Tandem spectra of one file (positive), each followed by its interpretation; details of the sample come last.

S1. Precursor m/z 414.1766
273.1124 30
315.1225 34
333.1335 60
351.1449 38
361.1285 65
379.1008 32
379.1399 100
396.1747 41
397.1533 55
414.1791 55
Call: No confident formula. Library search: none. It comes off at 4.1 min.

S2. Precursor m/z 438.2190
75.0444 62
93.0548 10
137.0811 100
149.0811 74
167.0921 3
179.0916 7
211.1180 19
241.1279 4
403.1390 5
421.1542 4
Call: By mass alone: 149.0811 C6H13O4+, 137.0811 C5H13O4+, 93.0548 C3H9O3+, 75.0444 C3H7O2+. No confident formula. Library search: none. It comes off at 4.1 min.

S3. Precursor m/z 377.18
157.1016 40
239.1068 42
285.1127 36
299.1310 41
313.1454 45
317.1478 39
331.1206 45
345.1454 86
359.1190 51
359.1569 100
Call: By mass alone: 157.1016 C12H13+. No confident formula. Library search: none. It comes off at 4.1 min.

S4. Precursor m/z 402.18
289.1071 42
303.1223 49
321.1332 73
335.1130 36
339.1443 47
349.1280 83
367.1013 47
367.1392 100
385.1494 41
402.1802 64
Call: Likely calcium adduct ion: CaC17H32NO7+. Confidence 0.85. It comes off at 4.1 min.

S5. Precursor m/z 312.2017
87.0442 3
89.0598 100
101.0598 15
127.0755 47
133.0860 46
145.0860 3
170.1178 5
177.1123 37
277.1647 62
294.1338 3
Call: By mass alone: 133.0860 C6H13O3+, 101.0598 C5H9O2+, 89.0598 C4H9O2+. No confident formula. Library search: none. It comes off at 4.1 min.

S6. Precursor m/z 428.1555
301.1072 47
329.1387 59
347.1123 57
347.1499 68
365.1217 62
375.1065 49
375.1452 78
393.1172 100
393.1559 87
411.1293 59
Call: No confident formula. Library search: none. It comes off at 4.1 min.

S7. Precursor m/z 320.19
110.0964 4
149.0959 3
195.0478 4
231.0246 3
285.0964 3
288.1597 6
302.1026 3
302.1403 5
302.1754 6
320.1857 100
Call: By mass alone: 110.0964 C7H12N+. No confident formula. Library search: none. It comes off at 4.1 min.

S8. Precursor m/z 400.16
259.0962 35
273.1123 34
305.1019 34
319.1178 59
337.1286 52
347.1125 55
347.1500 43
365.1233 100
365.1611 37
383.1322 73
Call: No confident formula. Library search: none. It comes off at 4.1 min.

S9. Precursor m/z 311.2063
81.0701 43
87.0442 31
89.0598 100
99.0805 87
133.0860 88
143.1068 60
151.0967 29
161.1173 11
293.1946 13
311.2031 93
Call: By mass alone: 161.1173 C8H17O3+, 151.0967 C6H15O4+, 133.0860 C6H13O3+, 99.0805 C6H11O+, 89.0598 C4H9O2+, 87.0442 C4H7O2+, 81.0701 C6H9+. No confident formula. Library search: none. It comes off at 4.1 min.

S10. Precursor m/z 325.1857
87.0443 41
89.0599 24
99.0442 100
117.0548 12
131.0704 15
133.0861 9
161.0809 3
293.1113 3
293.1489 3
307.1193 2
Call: By mass alone: 133.0861 C6H13O3+, 131.0704 C6H11O3+, 117.0548 C5H9O3+, 99.0442 C5H7O2+, 89.0599 C4H9O2+, 87.0443 C4H7O2+. No confident formula. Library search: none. It comes off at 4.2 min.

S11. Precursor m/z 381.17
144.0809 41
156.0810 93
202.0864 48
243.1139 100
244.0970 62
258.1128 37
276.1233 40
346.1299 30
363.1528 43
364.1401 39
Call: Likely calcium adduct ion: CaC17H29N2O5+. Confidence 0.67. It comes off at 4.2 min.

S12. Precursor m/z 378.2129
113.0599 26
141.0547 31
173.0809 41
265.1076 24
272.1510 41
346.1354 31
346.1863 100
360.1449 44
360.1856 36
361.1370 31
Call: By mass alone: 173.0809 C8H13O4+, 141.0547 C7H9O3+, 113.0599 C6H9O2+. No confident formula. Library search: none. It comes off at 4.2 min.

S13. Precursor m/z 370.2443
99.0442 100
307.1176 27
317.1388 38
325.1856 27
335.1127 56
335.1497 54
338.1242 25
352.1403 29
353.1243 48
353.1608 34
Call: By mass alone: 99.0442 C5H7O2+. No confident formula. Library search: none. It comes off at 4.2 min.

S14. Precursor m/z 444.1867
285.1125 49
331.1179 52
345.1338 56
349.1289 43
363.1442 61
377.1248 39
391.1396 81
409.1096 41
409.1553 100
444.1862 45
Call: No confident formula. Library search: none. It comes off at 4.2 min.

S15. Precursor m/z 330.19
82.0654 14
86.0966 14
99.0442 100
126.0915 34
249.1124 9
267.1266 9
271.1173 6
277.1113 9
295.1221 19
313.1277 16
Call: By mass alone: 126.0915 C7H12NO+, 99.0442 C5H7O2+, 86.0966 C5H12N+, 82.0654 C5H8N+. No confident formula. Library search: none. It comes off at 4.2 min.

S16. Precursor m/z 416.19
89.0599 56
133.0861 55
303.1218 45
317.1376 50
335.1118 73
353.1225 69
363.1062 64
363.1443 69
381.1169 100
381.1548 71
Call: By mass alone: 133.0861 C6H13O3+, 89.0599 C4H9O2+. No confident formula. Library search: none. It comes off at 4.2 min.

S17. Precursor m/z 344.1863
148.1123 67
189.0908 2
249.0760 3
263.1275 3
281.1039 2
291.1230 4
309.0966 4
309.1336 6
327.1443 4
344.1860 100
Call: By mass alone: 148.1123 C10H14N+. No confident formula. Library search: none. It comes off at 4.2 min.

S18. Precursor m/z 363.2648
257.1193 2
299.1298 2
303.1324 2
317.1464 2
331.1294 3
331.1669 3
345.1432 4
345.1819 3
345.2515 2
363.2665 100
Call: No confident formula. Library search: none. It comes off at 4.2 min.

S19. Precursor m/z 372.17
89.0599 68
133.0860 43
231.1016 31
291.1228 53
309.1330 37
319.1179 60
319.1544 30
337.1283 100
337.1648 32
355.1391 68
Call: Likely calcium adduct ion: CaC16H30NO6+. Confidence 0.80. It comes off at 4.2 min.

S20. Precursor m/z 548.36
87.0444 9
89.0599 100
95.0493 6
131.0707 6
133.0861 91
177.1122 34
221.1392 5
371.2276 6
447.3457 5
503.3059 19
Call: By mass alone: 133.0861 C6H13O3+, 131.0707 C6H11O3+, 95.0493 C6H7O+, 89.0599 C4H9O2+, 87.0444 C4H7O2+. No confident formula. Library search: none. It comes off at 4.3 min.

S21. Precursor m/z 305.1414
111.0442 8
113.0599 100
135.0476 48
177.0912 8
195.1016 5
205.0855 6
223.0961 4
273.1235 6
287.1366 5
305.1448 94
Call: By mass alone: 113.0599 C6H9O2+, 111.0442 C6H7O2+. No confident formula. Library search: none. It comes off at 4.3 min.

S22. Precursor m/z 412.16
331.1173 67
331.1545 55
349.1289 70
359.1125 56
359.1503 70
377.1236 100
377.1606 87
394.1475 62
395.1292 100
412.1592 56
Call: No confident formula. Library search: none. It comes off at 4.3 min.

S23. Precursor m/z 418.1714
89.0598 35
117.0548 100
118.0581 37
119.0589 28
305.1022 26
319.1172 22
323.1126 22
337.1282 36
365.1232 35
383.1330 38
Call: By mass alone: 117.0548 C5H9O3+, 89.0598 C4H9O2+. No confident formula. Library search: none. It comes off at 4.3 min.

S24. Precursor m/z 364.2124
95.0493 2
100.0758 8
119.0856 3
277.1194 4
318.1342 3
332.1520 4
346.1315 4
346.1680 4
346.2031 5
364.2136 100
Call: By mass alone: 119.0856 C9H11+, 100.0758 C5H10NO+, 95.0493 C6H7O+. No confident formula. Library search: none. It comes off at 4.3 min.

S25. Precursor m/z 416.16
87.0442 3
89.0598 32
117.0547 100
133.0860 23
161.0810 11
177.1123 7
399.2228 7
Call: By mass alone: 161.0810 C7H13O4+, 133.0860 C6H13O3+, 117.0547 C5H9O3+, 89.0598 C4H9O2+. No confident formula. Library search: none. It comes off at 4.3 min.

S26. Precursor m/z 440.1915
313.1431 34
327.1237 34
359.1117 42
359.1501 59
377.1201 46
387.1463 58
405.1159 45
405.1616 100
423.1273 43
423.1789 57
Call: No confident formula. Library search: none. It comes off at 4.3 min.

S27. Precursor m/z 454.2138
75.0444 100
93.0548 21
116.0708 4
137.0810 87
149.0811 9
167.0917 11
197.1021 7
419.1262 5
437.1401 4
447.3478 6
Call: By mass alone: 167.0917 C6H15O5+, 149.0811 C6H13O4+, 137.0810 C5H13O4+, 93.0548 C3H9O3+, 75.0444 C3H7O2+. No confident formula. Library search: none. It comes off at 4.3 min.

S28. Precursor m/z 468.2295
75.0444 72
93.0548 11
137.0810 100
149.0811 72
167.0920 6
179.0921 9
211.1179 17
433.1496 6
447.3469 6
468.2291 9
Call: By mass alone: 167.0920 C6H15O5+, 149.0811 C6H13O4+, 137.0810 C5H13O4+, 93.0548 C3H9O3+, 75.0444 C3H7O2+. No confident formula. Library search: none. It comes off at 4.3 min.

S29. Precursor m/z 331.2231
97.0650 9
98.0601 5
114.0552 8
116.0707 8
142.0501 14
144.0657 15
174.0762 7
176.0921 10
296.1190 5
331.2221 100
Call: By mass alone: 174.0762 C7H12NO4+, 144.0657 C6H10NO3+, 142.0501 C6H8NO3+, 116.0707 C5H10NO2+, 114.0552 C5H8NO2+, 98.0601 C5H8NO+, 97.0650 C6H9O+. No confident formula. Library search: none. It comes off at 4.3 min.

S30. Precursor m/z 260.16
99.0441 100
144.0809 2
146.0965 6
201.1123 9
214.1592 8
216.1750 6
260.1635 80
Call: By mass alone: 99.0441 C5H7O2+. No confident formula. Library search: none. It comes off at 4.4 min.

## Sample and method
Source given for the study: environmental samples
MS platform: Q Exactive
Study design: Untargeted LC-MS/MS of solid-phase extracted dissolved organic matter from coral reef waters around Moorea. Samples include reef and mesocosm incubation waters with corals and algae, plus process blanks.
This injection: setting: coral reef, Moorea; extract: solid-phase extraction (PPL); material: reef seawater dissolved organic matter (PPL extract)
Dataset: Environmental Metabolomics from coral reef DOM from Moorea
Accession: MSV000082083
